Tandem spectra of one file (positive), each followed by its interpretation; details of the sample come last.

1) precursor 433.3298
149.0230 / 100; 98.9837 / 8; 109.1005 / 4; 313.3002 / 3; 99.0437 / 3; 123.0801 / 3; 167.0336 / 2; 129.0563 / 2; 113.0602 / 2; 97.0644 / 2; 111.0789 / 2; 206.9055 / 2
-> Best ion formula, uncertain: C27H45O4+. Retention time: 14.6 min.
Annotated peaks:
  109.1005: C8H13+
  149.0230: C8H5O3+

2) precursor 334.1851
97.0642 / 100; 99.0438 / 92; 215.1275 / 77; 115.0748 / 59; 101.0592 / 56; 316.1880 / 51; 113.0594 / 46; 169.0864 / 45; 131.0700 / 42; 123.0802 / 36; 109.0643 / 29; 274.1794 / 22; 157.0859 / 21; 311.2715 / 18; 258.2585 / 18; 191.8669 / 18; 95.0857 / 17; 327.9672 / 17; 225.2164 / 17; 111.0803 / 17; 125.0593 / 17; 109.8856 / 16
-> Best ion formula, uncertain: C15H28NO7+. This spectrum alone may not be enough to confirm it. Retention time: 14.9 min.
Annotated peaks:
  95.0857: C7H11+
  97.0642: C6H9O+
  99.0438: C5H7O2+
  101.0592: C5H9O2+
  109.0643: C7H9O+
  111.0803: C7H11O+
  113.0594: C6H9O2+
  115.0748: C6H11O2+
  123.0802: C8H11O+
  125.0593: C7H9O2+
  131.0700: C6H11O3+
  157.0859: C8H13O3+
  169.0864: C9H13O3+
  215.1275: C11H19O4+

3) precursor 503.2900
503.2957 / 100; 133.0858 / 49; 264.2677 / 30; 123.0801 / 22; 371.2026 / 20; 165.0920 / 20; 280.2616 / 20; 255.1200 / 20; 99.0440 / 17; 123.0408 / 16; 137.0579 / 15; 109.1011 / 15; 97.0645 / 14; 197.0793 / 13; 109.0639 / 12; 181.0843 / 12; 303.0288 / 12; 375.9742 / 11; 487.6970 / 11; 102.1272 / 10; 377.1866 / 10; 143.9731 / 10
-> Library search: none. No confident formula. Fragments with one fitting formula: 133.0858 C6H13O3+, 123.0801 C8H11O+, 109.1011 C8H13+, 102.1272 C6H16N+, 99.0440 C5H7O2+, 97.0645 C6H9O+. Retention time: 14.9 min.

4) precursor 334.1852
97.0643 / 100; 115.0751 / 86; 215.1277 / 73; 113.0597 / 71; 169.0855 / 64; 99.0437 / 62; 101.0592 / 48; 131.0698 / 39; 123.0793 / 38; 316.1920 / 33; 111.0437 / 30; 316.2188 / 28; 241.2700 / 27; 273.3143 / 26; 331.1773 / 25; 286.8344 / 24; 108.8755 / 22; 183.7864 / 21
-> Best ion formula, uncertain: C15H28NO7+. This spectrum alone may not be enough to confirm it. Retention time: 14.8 min.
Annotated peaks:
  97.0643: C6H9O+
  99.0437: C5H7O2+
  101.0592: C5H9O2+
  111.0437: C6H7O2+
  113.0597: C6H9O2+
  115.0751: C6H11O2+
  123.0793: C8H11O+
  131.0698: C6H11O3+
  169.0855: C9H13O3+
  215.1277: C11H19O4+

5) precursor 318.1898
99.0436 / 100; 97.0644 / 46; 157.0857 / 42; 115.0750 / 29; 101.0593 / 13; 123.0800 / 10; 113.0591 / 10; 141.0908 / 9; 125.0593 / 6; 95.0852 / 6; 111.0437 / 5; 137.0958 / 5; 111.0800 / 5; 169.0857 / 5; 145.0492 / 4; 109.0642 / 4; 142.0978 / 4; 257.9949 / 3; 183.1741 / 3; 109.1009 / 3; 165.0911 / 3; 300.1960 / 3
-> Likely formula C15H24O6 ([M+NH4]+, ion C15H28NO6+). Retention time: 14.5 min.
Candidates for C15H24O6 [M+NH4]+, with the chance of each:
  CC=COC1C(C2COC(C)(C)O2)OC2OC(C)(C)OC21 (0.11)
  other (0.89)
Annotated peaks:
  95.0852: C7H11+
  97.0644: C6H9O+
  99.0436: C5H7O2+
  101.0593: C5H9O2+
  111.0437: C6H7O2+
  111.0800: C7H11O+
  113.0591: C6H9O2+
  115.0750: C6H11O2+
  123.0800: C8H11O+
  125.0593: C7H9O2+
  137.0958: C9H13O+
  141.0908: C8H13O2+
  145.0492: C6H9O4+
  157.0857: C8H13O3+
  169.0857: C9H13O3+

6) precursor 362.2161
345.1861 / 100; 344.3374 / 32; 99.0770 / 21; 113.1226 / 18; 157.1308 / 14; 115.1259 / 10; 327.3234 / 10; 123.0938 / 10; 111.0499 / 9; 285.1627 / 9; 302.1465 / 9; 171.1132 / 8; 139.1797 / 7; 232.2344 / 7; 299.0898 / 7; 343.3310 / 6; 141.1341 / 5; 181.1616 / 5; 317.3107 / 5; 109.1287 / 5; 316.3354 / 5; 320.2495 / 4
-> Ion formula C17H32NO7+; adduct and structure open. A better scan would help confirm this. Retention time: 14.9 min.

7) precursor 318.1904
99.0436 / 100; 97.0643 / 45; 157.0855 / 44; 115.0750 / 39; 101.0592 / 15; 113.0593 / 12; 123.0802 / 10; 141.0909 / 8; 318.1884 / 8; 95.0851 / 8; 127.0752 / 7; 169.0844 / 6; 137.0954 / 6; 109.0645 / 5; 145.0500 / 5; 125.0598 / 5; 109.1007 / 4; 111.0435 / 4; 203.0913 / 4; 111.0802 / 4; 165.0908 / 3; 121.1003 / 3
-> Likely formula C15H24O6 ([M+NH4]+, ion C15H28NO6+). Retention time: 14.8 min.
Candidates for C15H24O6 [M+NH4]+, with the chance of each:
  CC=COC1C(C2COC(C)(C)O2)OC2OC(C)(C)OC21 (0.11)
  other (0.89)
Annotated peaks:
  95.0851: C7H11+
  97.0643: C6H9O+
  99.0436: C5H7O2+
  101.0592: C5H9O2+
  109.0645: C7H9O+
  109.1007: C8H13+
  111.0435: C6H7O2+
  113.0593: C6H9O2+
  115.0750: C6H11O2+
  123.0802: C8H11O+
  125.0598: C7H9O2+
  127.0752: C7H11O2+
  137.0954: C9H13O+
  141.0909: C8H13O2+
  145.0500: C6H9O4+
  157.0855: C8H13O3+
  318.1884: precursor

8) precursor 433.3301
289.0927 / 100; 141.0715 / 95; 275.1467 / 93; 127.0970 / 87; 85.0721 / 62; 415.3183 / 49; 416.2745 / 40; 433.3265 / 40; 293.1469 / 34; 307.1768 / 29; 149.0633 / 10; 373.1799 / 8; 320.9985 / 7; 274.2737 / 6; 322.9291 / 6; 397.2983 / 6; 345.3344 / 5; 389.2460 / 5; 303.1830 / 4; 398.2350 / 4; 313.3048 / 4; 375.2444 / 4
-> Best ion formula, uncertain: C27H45O4+. Some main peaks are unassigned, so the spectrum may be mixed. Retention time: 14.4 min.

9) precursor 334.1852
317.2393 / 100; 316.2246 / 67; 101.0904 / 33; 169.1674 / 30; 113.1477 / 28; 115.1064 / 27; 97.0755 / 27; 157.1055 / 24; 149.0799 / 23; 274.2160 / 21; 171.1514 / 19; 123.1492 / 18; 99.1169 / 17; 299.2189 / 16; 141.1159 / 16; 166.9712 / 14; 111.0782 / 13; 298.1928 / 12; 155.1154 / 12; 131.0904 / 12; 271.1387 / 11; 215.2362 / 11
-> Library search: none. No confident formula. Fragments with one fitting formula: 99.1169 C7H15+, 97.0755 C5H9N2+. Retention time: 14.8 min.

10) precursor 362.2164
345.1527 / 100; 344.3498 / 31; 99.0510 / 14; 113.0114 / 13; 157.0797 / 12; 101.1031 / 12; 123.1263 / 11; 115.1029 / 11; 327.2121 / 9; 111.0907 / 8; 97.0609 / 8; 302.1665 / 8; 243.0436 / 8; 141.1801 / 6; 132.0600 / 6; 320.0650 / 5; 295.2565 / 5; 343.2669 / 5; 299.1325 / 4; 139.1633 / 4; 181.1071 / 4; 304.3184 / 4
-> Ion formula C17H32NO7+; adduct and structure open. A better scan would help confirm this. Retention time: 14.6 min.

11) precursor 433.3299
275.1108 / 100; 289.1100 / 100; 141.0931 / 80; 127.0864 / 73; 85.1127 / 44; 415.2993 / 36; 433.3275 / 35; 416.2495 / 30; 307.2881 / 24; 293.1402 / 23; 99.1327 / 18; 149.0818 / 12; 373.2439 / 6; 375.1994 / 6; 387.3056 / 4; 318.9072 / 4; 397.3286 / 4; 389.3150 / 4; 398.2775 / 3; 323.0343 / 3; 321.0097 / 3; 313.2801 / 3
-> Best ion formula, uncertain: C27H45O4+. A better scan would help confirm this. Some main peaks are unassigned, so the spectrum may be mixed. Retention time: 14.7 min.

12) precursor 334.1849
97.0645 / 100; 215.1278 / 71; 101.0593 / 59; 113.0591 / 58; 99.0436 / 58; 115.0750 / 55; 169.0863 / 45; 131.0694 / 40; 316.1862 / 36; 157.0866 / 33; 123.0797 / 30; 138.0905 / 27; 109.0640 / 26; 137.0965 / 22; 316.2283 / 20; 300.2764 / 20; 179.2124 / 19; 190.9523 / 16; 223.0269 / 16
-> Best ion formula, uncertain: C15H28NO7+. This spectrum alone may not be enough to confirm it. Retention time: 14.5 min.
Annotated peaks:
  97.0645: C6H9O+
  99.0436: C5H7O2+
  101.0593: C5H9O2+
  109.0640: C7H9O+
  113.0591: C6H9O2+
  115.0750: C6H11O2+
  123.0797: C8H11O+
  131.0694: C6H11O3+
  137.0965: C9H13O+
  169.0863: C9H13O3+
  215.1278: C11H19O4+

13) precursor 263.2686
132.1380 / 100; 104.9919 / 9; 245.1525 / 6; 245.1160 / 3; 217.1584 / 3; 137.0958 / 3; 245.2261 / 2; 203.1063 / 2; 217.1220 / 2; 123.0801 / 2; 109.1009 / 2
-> Best ion formula, uncertain: C14H35N2O2+. Retention time: 14.8 min.
Annotated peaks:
  132.1380: C7H18NO+

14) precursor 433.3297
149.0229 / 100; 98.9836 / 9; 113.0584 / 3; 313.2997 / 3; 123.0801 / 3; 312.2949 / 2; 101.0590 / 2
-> Likely formula C27H44O4 ([M+H]+, ion C27H45O4+). A better scan would help confirm this. Retention time: 14.9 min.
Annotated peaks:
  149.0229: C8H5O3+

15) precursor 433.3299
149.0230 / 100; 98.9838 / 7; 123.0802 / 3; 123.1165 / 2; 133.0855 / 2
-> Best ion formula, uncertain: C27H45O4+. Retention time: 14.7 min.
Annotated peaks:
  149.0230: C8H5O3+

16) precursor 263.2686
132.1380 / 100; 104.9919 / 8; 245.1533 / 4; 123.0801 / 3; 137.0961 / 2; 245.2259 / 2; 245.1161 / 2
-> Best ion formula, uncertain: C14H35N2O2+. Retention time: 14.6 min.
Annotated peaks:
  132.1380: C7H18NO+

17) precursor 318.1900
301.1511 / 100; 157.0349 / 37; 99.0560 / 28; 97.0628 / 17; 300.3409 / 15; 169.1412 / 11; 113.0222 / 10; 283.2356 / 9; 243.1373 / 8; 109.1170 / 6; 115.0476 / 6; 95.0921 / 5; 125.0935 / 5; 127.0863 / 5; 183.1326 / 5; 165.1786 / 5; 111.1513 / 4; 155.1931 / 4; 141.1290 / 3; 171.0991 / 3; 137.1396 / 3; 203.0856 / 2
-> Ion formula C15H28NO6+; adduct and structure open. A better scan would help confirm this. Retention time: 14.7 min.

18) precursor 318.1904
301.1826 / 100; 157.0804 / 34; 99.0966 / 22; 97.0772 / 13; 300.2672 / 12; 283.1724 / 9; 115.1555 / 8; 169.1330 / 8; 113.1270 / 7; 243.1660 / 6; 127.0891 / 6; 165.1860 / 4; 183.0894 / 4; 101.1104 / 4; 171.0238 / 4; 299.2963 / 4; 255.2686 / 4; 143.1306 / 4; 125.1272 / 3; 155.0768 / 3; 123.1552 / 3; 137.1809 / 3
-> Ion formula C15H28NO6+; adduct and structure open. A better scan would help confirm this. Some main peaks are unassigned, so the spectrum may be mixed. Retention time: 14.8 min.

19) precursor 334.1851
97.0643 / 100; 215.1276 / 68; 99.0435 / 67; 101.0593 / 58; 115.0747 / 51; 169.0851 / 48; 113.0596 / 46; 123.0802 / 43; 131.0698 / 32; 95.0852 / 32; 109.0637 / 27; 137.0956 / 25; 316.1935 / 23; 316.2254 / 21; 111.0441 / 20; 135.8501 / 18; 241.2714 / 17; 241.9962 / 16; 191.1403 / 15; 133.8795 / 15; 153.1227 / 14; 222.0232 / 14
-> Best ion formula, uncertain: C15H28NO7+. This spectrum alone may not be enough to confirm it. Retention time: 14.6 min.
Annotated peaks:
  95.0852: C7H11+
  97.0643: C6H9O+
  99.0435: C5H7O2+
  101.0593: C5H9O2+
  109.0637: C7H9O+
  111.0441: C6H7O2+
  113.0596: C6H9O2+
  115.0747: C6H11O2+
  123.0802: C8H11O+
  131.0698: C6H11O3+
  137.0956: C9H13O+
  169.0851: C9H13O3+
  215.1276: C11H19O4+

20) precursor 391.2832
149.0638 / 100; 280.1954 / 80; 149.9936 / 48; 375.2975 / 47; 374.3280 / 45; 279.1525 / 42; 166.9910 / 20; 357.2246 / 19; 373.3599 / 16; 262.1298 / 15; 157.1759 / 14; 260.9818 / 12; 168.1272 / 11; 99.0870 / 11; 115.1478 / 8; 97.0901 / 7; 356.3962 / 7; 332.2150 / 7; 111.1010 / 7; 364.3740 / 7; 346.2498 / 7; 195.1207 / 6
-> Best ion formula, uncertain: C24H39O4+. Some main peaks are unassigned, so the spectrum may be mixed. Retention time: 14.7 min.

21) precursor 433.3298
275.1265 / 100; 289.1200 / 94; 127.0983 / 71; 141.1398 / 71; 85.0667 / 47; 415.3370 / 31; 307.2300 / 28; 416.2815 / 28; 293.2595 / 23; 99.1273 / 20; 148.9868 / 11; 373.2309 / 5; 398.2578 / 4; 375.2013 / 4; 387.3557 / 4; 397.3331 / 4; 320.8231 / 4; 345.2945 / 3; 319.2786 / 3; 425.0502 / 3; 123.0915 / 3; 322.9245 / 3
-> Best ion formula, uncertain: C27H45O4+. A better scan would help confirm this. Some main peaks are unassigned, so the spectrum may be mixed. Retention time: 14.6 min.

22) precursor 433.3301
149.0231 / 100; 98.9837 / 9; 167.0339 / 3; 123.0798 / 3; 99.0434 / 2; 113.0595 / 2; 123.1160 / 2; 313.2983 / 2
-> Best ion formula, uncertain: C27H45O4+. Retention time: 14.4 min.
Annotated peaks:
  149.0231: C8H5O3+

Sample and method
Mass spectrometer: LTQ Velos ETD
Sample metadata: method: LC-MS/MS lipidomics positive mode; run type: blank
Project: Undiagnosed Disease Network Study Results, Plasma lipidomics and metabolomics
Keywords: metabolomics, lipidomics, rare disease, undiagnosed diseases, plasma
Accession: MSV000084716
